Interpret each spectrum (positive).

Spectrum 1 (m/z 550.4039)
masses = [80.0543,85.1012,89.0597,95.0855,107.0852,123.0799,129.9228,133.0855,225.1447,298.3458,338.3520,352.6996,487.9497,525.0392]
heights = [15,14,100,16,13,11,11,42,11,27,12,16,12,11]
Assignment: Fragments with one fitting formula: 107.0852 C8H11+, 95.0855 C7H11+, 89.0597 C4H9O2+, 85.1012 C6H13+. Possible markers: 89.0597 (polyethylene glycol unit). Elutes at 7.3 min.

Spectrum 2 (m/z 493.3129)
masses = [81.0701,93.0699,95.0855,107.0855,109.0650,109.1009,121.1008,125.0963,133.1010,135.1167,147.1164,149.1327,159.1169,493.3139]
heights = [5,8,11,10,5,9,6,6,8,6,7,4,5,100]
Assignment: C26H46NaO7+; most likely C26H46O7 as [M+Na]+. No structure assigned. This ion alone may not settle the call. Estimated probability 0.81. Elutes at 6.1 min.
Peak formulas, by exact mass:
  81.0701 C6H9+
  93.0699 C7H9+
  95.0855 C7H11+
  107.0855 C8H11+
  109.0650 C7H9O+
  109.1009 C8H13+
  121.1008 C9H13+
  125.0963 C8H13O+
  133.1010 C10H13+
  135.1167 C10H15+
  147.1164 C11H15+
  149.1327 C11H17+
  159.1169 C12H15+
  493.3139 C26H46NaO7+ (precursor)

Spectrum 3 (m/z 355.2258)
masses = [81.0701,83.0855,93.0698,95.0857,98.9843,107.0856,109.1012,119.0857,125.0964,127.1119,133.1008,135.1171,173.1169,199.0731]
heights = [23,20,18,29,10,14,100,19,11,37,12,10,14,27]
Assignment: Fragments with one fitting formula: 135.1171 C10H15+, 133.1008 C10H13+, 127.1119 C8H15O+, 125.0964 C8H13O+, 119.0857 C9H11+, 109.1012 C8H13+, 107.0856 C8H11+, 95.0857 C7H11+, 93.0698 C7H9+, 83.0855 C6H11+, 81.0701 C6H9+. Candidate ion formulas, none certain: C23H31O3+ 0.31; C21H32NaO3+ 0.16. Elutes at 6.0 min.

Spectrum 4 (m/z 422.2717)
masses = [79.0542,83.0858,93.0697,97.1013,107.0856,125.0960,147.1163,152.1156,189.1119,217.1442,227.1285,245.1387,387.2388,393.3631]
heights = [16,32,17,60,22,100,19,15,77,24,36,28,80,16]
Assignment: Fragments with one fitting formula: 147.1163 C11H15+, 125.0960 C8H13O+, 107.0856 C8H11+, 97.1013 C7H13+, 93.0697 C7H9+, 83.0858 C6H11+, 79.0542 C6H7+. Elutes at 4.2 min.

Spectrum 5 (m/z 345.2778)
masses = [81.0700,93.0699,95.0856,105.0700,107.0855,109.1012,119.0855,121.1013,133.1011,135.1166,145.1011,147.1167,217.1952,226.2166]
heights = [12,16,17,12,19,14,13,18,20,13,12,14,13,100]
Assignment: The ion is C23H37O2+. Estimated probability 0.94. Elutes at 4.5 min.
Peak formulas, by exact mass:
  81.0700 C6H9+
  93.0699 C7H9+
  95.0856 C7H11+
  105.0700 C8H9+
  107.0855 C8H11+
  109.1012 C8H13+
  119.0855 C9H11+
  121.1013 C9H13+
  133.1011 C10H13+
  135.1166 C10H15+
  145.1011 C11H13+
  147.1167 C11H15+
  217.1952 C16H25+

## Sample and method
Study organism: Homo sapiens
Acquired on: Q Exactive
Study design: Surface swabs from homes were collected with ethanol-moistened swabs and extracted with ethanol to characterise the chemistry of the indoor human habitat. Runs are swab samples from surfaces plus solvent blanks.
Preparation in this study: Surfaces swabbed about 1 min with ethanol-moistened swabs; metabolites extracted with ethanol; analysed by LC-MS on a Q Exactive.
Material: surface swab
Extract: ethanol
Setting: house
Title: Homechem LCMS data
Repository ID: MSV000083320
